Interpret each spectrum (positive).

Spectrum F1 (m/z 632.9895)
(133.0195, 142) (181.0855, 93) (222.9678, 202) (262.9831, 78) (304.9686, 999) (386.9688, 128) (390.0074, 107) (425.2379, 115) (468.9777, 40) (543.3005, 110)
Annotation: Reads as inorganic or metal-containing ion. It comes off at 0.8 min.

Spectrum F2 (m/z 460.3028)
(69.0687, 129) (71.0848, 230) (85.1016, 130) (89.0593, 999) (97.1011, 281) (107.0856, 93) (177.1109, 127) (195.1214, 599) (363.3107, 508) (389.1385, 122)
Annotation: Fragments with one fitting formula: 107.0856 C8H11+, 97.1011 C7H13+, 89.0593 C4H9O2+, 85.1016 C6H13+, 71.0848 C5H11+, 69.0687 C5H9+. No confident formula. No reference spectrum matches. It comes off at 3.1 min.

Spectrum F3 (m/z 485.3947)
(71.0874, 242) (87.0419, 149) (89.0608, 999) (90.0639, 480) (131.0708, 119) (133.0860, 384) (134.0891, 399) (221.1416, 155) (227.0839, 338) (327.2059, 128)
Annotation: Fragments with one fitting formula: 131.0708 C6H11O3+. No confident formula. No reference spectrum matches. It comes off at 3.1 min.

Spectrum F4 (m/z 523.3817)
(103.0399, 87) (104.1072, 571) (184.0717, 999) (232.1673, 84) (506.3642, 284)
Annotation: Fragments with one fitting formula: 104.1072 C5H14NO+, 103.0399 C4H7O3+. No confident formula. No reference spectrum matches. It comes off at 4.1 min.

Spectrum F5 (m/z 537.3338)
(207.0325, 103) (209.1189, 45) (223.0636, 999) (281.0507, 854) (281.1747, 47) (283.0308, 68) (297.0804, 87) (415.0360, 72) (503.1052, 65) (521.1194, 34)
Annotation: Reads as siloxane background ion. It comes off at 5.0 min.

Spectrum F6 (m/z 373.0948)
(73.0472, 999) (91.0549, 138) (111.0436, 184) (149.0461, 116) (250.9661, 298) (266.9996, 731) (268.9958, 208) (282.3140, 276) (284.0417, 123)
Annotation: Reads as siloxane background ion. This scan alone may not settle the call. It comes off at 5.4 min.

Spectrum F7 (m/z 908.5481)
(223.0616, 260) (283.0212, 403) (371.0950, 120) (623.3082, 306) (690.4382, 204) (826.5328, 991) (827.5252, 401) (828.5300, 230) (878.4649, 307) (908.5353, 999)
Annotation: Tentative composition C47H81NaO13P+. What was isolated is the M+1 isotope of that ion. It comes off at 5.9 min.

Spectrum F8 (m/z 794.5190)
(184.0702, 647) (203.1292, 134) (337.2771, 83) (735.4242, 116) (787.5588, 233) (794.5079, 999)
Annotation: Tentative composition C47H73NO7P+. It comes off at 6.1 min.

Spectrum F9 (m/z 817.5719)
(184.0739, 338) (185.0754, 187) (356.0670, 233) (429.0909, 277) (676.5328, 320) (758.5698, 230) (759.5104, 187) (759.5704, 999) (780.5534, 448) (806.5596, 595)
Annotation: No confident formula. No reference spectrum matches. It comes off at 6.3 min.

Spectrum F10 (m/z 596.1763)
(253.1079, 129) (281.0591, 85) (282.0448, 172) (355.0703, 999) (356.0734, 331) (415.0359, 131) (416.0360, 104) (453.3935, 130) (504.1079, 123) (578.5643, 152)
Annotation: Reads as siloxane background ion. This scan alone may not settle the call. It comes off at 6.4 min.

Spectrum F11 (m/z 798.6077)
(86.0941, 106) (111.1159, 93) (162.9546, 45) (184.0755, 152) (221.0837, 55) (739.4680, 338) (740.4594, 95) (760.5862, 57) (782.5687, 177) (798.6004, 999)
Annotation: Tentative composition C45H85NO8P+. It comes off at 6.5 min.
Assigned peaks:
- 798.6004 C45H85NO8P+ precursor
- 782.5687 C44H81NO8P+ loss of CH4
- 760.5862 C42H83NO8P+ loss of C3H2
- 221.0837 C15H11NO+•
- 184.0755 C12H10NO+
- 111.1159 C8H15+

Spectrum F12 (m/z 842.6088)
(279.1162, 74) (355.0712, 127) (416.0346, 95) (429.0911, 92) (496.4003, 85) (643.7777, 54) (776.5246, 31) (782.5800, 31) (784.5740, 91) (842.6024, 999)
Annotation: The ion is C48H86NNaO7P+. This scan alone may not settle the call. It comes off at 6.6 min.

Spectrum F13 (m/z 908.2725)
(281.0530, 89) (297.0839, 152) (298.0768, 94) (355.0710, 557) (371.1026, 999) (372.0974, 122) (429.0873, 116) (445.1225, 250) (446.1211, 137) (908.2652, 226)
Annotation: Reads as siloxane background ion. It comes off at 6.7 min.

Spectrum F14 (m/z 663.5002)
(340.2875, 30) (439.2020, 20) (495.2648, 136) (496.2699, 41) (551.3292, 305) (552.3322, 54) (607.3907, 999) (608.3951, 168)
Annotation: Tentative composition C41H68NaO5+. This ion alone may not settle the call. It comes off at 6.7 min.

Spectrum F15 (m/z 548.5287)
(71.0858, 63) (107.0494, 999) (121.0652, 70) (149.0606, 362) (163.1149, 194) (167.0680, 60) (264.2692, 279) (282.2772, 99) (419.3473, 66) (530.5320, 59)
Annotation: Fragments with one fitting formula: 121.0652 C8H9O+, 107.0494 C7H7O+, 71.0858 C5H11+. No confident formula. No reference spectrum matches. It comes off at 6.8 min.

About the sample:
MS platform: 6560 Q-TOF LC/MS
Study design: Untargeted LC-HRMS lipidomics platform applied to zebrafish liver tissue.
Run type: pooled QC
Study: Lipidomics of zebrafish liver tissues
